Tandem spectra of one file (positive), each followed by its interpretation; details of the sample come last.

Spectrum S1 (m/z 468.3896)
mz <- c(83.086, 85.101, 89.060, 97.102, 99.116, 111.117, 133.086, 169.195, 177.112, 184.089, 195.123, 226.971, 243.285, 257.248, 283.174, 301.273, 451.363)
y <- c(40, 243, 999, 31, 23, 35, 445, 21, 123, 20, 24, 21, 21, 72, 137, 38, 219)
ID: Ion C24H54NO7+, likely [M+NH4]+ of C24H50O7; structure open. Likely class: Organooxygen compounds. Estimated probability 0.81. Eluted at 6.6 min.
Structure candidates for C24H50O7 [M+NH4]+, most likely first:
- Hexaethylene glycol monododecyl ether, CCCCCCCCCCCCOCCOCCOCCOCCOCCOCCO: 38%
- CCCCCCCCCCC(C)OCCOCCOCCOCCOCCOCCO (in silico): 5%
- not listed: 57%
Peaks:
- 85.101 C6H13+
- 257.248 C16H33O2+
- 451.363 C24H51O7+ (loss of NH3)

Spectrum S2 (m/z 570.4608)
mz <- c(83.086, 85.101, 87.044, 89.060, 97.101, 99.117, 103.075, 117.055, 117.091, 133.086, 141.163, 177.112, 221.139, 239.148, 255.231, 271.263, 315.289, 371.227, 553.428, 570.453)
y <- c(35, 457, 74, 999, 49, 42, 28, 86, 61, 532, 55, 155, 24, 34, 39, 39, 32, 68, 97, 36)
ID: Low-mass fragments fit 141.163 C10H21+, 133.086 C6H13O3+, 117.091 C6H13O2+, 117.055 C5H9O3+, 89.060 C4H9O2+, 87.044 C4H7O2+, 85.101 C6H13+. Eluted at 6.7 min.

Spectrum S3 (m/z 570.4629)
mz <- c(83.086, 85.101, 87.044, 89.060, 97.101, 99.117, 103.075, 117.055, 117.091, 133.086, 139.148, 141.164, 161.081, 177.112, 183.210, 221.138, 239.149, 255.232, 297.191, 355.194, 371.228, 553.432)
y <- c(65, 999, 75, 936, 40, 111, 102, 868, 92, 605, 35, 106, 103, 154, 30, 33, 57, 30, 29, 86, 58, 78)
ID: Low-mass fragments fit 161.081 C7H13O4+, 141.164 C10H21+, 133.086 C6H13O3+, 117.091 C6H13O2+, 117.055 C5H9O3+, 103.075 C5H11O2+, 99.117 C7H15+, 89.060 C4H9O2+, 87.044 C4H7O2+, 85.101 C6H13+, 83.086 C6H11+. Eluted at 6.7 min.

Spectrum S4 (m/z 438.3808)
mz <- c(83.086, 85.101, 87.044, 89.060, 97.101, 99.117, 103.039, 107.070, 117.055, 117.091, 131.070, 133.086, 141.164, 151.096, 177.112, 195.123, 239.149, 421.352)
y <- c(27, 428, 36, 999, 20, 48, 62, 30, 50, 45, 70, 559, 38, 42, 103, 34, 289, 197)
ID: Low-mass fragments fit 133.086 C6H13O3+, 131.070 C6H11O3+, 117.055 C5H9O3+, 103.039 C4H7O3+, 89.060 C4H9O2+, 85.101 C6H13+. Eluted at 6.8 min.

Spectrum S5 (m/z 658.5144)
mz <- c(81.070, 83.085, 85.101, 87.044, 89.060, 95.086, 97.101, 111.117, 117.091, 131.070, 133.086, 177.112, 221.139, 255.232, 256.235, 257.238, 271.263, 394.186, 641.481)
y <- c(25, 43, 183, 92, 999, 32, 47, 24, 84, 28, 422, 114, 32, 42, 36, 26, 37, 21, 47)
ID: Low-mass fragments fit 133.086 C6H13O3+, 117.091 C6H13O2+, 89.060 C4H9O2+, 87.044 C4H7O2+, 85.101 C6H13+. Eluted at 6.9 min.

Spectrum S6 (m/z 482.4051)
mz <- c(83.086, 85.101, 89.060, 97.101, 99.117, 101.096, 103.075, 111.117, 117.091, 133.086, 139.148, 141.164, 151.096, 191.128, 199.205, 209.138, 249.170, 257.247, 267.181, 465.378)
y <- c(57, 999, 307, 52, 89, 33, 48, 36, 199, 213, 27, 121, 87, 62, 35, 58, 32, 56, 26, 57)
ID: [M+NH4]+ of C25H52O7; a weak lead is CCCCCCCCCCCCCOCCOCCOCCOCCOCCOCCO or something close to it. Likely class: Organooxygen compounds. Estimated probability 0.51. Eluted at 6.9 min.
Peaks:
- 83.086 C6H11+
- 85.101 C6H13+
- 97.101 C7H13+
- 99.117 C7H15+
- 103.075 C5H11O2+
- 117.091 C6H13O2+
- 141.164 C10H21+
- 151.096 C6H15O4+
- 191.128 C9H19O4+
- 209.138 C9H21O5+
- 257.247 C16H33O2+
- 465.378 C25H53O7+ (loss of NH3)

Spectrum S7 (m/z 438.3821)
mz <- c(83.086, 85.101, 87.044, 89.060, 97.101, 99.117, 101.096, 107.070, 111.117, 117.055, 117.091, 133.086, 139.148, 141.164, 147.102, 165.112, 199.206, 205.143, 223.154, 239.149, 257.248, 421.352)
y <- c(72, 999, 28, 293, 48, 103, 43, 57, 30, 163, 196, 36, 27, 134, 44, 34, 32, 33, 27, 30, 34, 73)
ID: Low-mass fragments fit 141.164 C10H21+, 117.091 C6H13O2+, 117.055 C5H9O3+, 107.070 C4H11O3+, 99.117 C7H15+, 89.060 C4H9O2+, 85.101 C6H13+, 83.086 C6H11+. Eluted at 6.9 min.

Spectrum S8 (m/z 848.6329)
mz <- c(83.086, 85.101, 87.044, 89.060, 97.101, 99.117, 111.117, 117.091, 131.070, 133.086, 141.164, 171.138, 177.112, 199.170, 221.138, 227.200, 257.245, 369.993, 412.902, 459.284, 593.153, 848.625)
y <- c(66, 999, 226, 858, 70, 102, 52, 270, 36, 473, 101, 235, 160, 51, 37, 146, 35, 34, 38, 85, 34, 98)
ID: Ion C42H90NO15+, likely [M+NH4]+ of C42H86O15; structure open. Likely class: Organooxygen compounds. A better scan would help confirm this. Estimated probability 0.83. Eluted at 7.0 min.
Structure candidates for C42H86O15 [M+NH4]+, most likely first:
- CCCCCCCCCCOCC(C)OCC(C)OCC(C)OCC(C)OCCOCCOCCOCCOCCOCCOCCOCCOCCOCCO (in silico): 17%
- not listed: 83%
Peaks:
- 83.086 C6H11+
- 85.101 C6H13+
- 87.044 C4H7O2+
- 89.060 C4H9O2+
- 97.101 C7H13+
- 99.117 C7H15+
- 111.117 C8H15+
- 117.091 C6H13O2+
- 133.086 C6H13O3+
- 141.164 C10H21+
- 171.138 C10H19O2+
- 177.112 C8H17O4+
- 199.170 C12H23O2+
- 227.200 C14H27O2+
- 848.625 precursor

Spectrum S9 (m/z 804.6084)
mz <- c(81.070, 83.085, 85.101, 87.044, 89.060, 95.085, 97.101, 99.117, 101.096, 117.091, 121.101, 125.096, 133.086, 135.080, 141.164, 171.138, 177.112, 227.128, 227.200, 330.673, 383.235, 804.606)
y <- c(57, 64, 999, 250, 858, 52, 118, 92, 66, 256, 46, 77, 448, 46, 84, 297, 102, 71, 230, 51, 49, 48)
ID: Low-mass fragments fit 141.164 C10H21+, 133.086 C6H13O3+, 125.096 C8H13O+, 117.091 C6H13O2+, 101.096 C6H13O+, 99.117 C7H15+, 97.101 C7H13+, 95.085 C7H11+, 89.060 C4H9O2+, 87.044 C4H7O2+, 85.101 C6H13+, 83.085 C6H11+, 81.070 C6H9+. Eluted at 7.0 min.

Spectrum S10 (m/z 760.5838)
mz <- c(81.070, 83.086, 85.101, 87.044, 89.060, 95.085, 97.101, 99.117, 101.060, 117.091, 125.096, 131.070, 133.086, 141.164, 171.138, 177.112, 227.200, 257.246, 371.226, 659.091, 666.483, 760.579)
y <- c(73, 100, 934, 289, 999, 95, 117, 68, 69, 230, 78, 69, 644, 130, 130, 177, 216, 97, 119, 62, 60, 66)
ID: Ion C42H83NO8P+, likely [M+NH4]+ of C42H79O8P; structure open. A better scan would help confirm this. Estimated probability 0.71. Eluted at 7.1 min.
Structure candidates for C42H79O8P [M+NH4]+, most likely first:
- CCCCCCCCC=CCCCCCCCC(=O)OCC(COP(=O)(O)OCCC)OC(=O)CCCCCCCC=CCCCCCCCC: 9%
- CCCCCCCCCC=CCCCCCCCC(=O)OCC(COP(=O)(O)OC)OC(=O)CCCCCCCC=CCCCCCCCCC: 6%
- not listed: 85%
Peaks:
- 81.070 C6H9+
- 83.086 C6H11+
- 85.101 C6H13+
- 87.044 C4H7O2+
- 95.085 C7H11+
- 97.101 C7H13+
- 99.117 C7H15+
- 101.060 C5H9O2+
- 117.091 C6H13O2+
- 125.096 C8H13O+
- 131.070 C6H11O3+
- 141.164 C10H21+
- 171.138 C10H19O2+
- 227.200 C14H27O2+
- 760.579 precursor

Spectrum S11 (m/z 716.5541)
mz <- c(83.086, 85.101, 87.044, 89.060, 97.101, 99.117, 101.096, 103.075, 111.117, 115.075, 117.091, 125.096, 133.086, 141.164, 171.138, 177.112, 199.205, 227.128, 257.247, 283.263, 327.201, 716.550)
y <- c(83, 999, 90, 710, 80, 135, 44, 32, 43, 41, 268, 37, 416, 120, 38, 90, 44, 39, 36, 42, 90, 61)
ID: Ion C36H78NO12+, likely [M+NH4]+ of C36H74O12; structure open. Likely class: Organooxygen compounds. Estimated probability 0.79. Eluted at 7.1 min.
Structure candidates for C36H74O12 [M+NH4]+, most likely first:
- CCCCCCCCCCOCC(C)OCC(C)OCC(C)OCC(C)OCCOCCOCCOCCOCCOCCOCCO (in silico): 18%
- not listed: 82%
Peaks:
- 83.086 C6H11+
- 85.101 C6H13+
- 87.044 C4H7O2+
- 89.060 C4H9O2+
- 97.101 C7H13+
- 99.117 C7H15+
- 101.096 C6H13O+
- 111.117 C8H15+
- 115.075 C6H11O2+
- 117.091 C6H13O2+
- 133.086 C6H13O3+
- 141.164 C10H21+
- 177.112 C8H17O4+
- 199.205 C13H27O+
- 283.263 C18H35O2+
- 327.201 C14H31O8+
- 716.550 precursor

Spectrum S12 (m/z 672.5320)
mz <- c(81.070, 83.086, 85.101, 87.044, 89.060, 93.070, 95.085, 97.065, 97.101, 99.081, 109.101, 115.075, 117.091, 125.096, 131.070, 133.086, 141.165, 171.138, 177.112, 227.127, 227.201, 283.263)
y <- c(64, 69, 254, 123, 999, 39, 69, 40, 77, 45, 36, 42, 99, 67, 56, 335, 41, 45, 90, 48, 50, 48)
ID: Low-mass fragments fit 133.086 C6H13O3+, 131.070 C6H11O3+, 125.096 C8H13O+, 117.091 C6H13O2+, 97.101 C7H13+, 95.085 C7H11+, 89.060 C4H9O2+, 87.044 C4H7O2+, 85.101 C6H13+, 83.086 C6H11+, 81.070 C6H9+. Eluted at 7.1 min.

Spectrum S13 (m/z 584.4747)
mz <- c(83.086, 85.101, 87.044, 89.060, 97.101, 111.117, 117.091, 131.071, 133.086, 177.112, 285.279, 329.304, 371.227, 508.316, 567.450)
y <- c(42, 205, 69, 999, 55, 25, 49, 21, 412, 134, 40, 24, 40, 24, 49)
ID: [M+NH4]+ of C30H62O9; a weak lead is CCCCCCCCCCCCCCOCCOCCOCCOCCOCCOCCOCCOCCO or something close to it. Likely class: Organooxygen compounds. Estimated probability 0.65. Eluted at 7.2 min.
Structure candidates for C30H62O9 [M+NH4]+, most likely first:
- CCCCCCCCCCCCCCOCCOCCOCCOCCOCCOCCOCCOCCO: 65%
- not listed: 35%
Peaks:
- 83.086 C6H11+
- 85.101 C6H13+
- 87.044 C4H7O2+
- 89.060 C4H9O2+
- 97.101 C7H13+
- 117.091 C6H13O2+
- 133.086 C6H13O3+
- 177.112 C8H17O4+
- 371.227 C16H35O9+

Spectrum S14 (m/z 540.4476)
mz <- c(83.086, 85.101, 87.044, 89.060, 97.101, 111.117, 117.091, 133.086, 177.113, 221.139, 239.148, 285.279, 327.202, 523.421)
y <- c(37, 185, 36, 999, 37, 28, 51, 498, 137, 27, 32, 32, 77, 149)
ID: [M+NH4]+ of C28H58O8; a weak lead is CCCCCCCCCCCCCCOCCOCCOCCOCCOCCOCCOCCO or something close to it. Estimated probability 0.52. Eluted at 7.3 min.
Structure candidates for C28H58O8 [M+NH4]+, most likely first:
- CCCCCCCCCCCCCCOCCOCCOCCOCCOCCOCCOCCO: 52%
- not listed: 48%
Peaks:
- 85.101 C6H13+
- 117.091 C6H13O2+
- 327.202 C14H31O8+
- 523.421 C28H59O8+ (loss of NH3)

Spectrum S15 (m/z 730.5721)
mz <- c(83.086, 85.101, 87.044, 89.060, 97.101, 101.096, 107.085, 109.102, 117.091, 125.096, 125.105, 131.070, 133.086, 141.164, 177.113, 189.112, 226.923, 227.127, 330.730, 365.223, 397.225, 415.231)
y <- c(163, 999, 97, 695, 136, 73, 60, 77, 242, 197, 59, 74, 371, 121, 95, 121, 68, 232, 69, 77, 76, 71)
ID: Low-mass fragments fit 141.164 C10H21+, 133.086 C6H13O3+, 125.096 C8H13O+, 117.091 C6H13O2+, 109.102 C8H13+, 107.085 C8H11+, 101.096 C6H13O+, 97.101 C7H13+, 89.060 C4H9O2+, 87.044 C4H7O2+, 85.101 C6H13+, 83.086 C6H11+. Eluted at 7.4 min.

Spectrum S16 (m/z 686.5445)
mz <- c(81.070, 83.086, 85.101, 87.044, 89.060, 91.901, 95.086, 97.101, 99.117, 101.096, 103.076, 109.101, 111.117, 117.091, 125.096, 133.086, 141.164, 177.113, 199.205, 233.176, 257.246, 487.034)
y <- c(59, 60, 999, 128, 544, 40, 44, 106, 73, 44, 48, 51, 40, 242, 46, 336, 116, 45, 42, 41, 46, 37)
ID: [M+NH4]+ of C35H72O11; a weak lead is CCCCCCCCCCCCCCCOCCOCCOCCOCCOCCOCCOCCOCCOCCOCCO or something close to it. Likely class: Organooxygen compounds. Estimated probability 0.52. Eluted at 7.4 min.
Peaks:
- 81.070 C6H9+
- 83.086 C6H11+
- 85.101 C6H13+
- 87.044 C4H7O2+
- 89.060 C4H9O2+
- 95.086 C7H11+
- 97.101 C7H13+
- 99.117 C7H15+
- 101.096 C6H13O+
- 103.076 C5H11O2+
- 109.101 C8H13+
- 117.091 C6H13O2+
- 125.096 C8H13O+
- 133.086 C6H13O3+
- 141.164 C10H21+
- 177.113 C8H17O4+
- 199.205 C13H27O+
- 233.176 C12H25O4+
- 257.246 C16H33O2+

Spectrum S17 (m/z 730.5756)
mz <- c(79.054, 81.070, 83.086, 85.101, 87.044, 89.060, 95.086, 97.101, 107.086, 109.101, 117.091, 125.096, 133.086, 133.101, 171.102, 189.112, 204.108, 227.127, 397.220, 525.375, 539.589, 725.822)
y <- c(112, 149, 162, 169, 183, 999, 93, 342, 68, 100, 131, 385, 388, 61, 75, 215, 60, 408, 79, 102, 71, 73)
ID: Low-mass fragments fit 171.102 C9H15O3+, 133.101 C10H13+, 133.086 C6H13O3+, 125.096 C8H13O+, 117.091 C6H13O2+, 109.101 C8H13+, 107.086 C8H11+, 97.101 C7H13+, 95.086 C7H11+, 89.060 C4H9O2+, 87.044 C4H7O2+, 85.101 C6H13+, 83.086 C6H11+, 81.070 C6H9+, 79.054 C6H7+. Eluted at 7.5 min.

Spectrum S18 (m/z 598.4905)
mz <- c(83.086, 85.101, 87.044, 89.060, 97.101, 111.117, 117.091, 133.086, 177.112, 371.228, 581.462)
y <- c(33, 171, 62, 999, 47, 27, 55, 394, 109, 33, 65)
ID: [M+NH4]+ of C31H64O9; a weak lead is CCCCCCCCCCCCCCCOCCOCCOCCOCCOCCOCCOCCOCCO or something close to it. Likely class: Organooxygen compounds. Estimated probability 0.68. Eluted at 7.5 min.
Structure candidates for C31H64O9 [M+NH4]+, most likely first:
- CCCCCCCCCCCCCCCOCCOCCOCCOCCOCCOCCOCCOCCO: 68%
- not listed: 32%
Peaks:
- 85.101 C6H13+
- 87.044 C4H7O2+
- 97.101 C7H13+
- 117.091 C6H13O2+
- 581.462 C31H65O9+ (loss of NH3)

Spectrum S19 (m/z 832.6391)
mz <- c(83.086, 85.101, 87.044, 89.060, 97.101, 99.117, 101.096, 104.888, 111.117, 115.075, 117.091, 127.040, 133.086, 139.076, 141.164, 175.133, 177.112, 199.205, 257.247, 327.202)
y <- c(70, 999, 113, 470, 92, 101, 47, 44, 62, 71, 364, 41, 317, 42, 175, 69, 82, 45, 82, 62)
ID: [M+NH4]+ of C42H86O14; a weak lead is CCCCCCCCCCCCCCCCOCCOCCOCCOCCOCCOCCOCCOCCOCCOCCOCCOCCOCCO or something close to it. Estimated probability 0.51. Eluted at 7.6 min.
Peaks:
- 83.086 C6H11+
- 85.101 C6H13+
- 87.044 C4H7O2+
- 89.060 C4H9O2+
- 97.101 C7H13+
- 99.117 C7H15+
- 101.096 C6H13O+
- 111.117 C8H15+
- 115.075 C6H11O2+
- 117.091 C6H13O2+
- 127.040 C6H7O3+
- 133.086 C6H13O3+
- 139.076 C8H11O2+
- 141.164 C10H21+
- 175.133 C9H19O3+
- 177.112 C8H17O4+
- 199.205 C13H27O+
- 257.247 C16H33O2+
- 327.202 C14H31O8+

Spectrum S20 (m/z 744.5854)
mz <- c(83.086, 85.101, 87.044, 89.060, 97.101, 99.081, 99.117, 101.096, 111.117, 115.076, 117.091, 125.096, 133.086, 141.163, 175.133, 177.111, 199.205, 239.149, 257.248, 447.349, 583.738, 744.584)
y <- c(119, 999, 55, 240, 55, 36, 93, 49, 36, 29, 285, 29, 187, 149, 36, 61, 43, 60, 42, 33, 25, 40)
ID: Tentative composition C38H82NO12+. Estimated probability 0.59. Eluted at 7.6 min.
Structure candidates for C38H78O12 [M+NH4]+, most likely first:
- CCCCCCCCCCOCC(C)OCC(C)OCC(C)OCC(C)OCC(C)OCC(C)OCCOCCOCCOCCOCCO (in silico): 18%
- not listed: 82%
Peaks:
- 83.086 C6H11+
- 85.101 C6H13+
- 87.044 C4H7O2+
- 89.060 C4H9O2+
- 97.101 C7H13+
- 99.117 C7H15+
- 101.096 C6H13O+
- 117.091 C6H13O2+
- 133.086 C6H13O3+
- 141.163 C10H21+
- 177.111 C8H17O4+
- 199.205 C13H27O+
- 239.149 C10H23O6+
- 257.248 C16H33O2+
- 744.584 precursor

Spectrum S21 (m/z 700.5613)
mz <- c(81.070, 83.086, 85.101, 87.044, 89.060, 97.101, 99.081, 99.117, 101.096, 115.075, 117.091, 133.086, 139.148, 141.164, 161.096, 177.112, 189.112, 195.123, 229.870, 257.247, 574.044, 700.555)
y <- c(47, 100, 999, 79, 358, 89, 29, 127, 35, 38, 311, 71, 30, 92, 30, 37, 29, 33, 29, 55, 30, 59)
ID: Ranked ion formulas (unconfirmed): C40H79NO6P+ 0.25; C42H74N3O5+ 0.09. Low-mass fragments fit 141.164 C10H21+, 133.086 C6H13O3+, 117.091 C6H13O2+, 99.117 C7H15+, 97.101 C7H13+, 89.060 C4H9O2+, 87.044 C4H7O2+, 85.101 C6H13+, 83.086 C6H11+. Eluted at 7.7 min.

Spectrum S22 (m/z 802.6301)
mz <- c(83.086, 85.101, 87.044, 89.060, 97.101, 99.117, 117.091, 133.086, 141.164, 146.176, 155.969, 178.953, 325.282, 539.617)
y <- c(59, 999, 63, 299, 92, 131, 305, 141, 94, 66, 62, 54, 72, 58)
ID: Low-mass fragments fit 141.164 C10H21+, 133.086 C6H13O3+, 117.091 C6H13O2+, 99.117 C7H15+, 97.101 C7H13+, 89.060 C4H9O2+, 87.044 C4H7O2+, 85.101 C6H13+, 83.086 C6H11+. Eluted at 7.8 min.

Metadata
Source given for the study: Homo sapiens
MS platform: Q Exactive
This injection: extract: ethanol; material: surface swab; setting: house
Dataset: Homechem LCMS data
Accession: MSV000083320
